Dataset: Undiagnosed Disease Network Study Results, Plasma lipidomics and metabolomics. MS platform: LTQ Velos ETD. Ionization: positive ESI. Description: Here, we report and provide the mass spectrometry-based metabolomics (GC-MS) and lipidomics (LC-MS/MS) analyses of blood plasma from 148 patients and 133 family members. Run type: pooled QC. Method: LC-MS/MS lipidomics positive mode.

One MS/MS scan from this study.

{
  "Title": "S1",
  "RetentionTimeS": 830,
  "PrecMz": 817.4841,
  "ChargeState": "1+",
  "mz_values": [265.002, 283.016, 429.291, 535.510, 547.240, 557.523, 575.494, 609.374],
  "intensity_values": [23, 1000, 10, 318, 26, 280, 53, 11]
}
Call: Ion formula probably C40H75NaO13P+. This scan alone may not settle the call. Confidence 0.70.
Peak assignments: 535.510 C35H67O3+
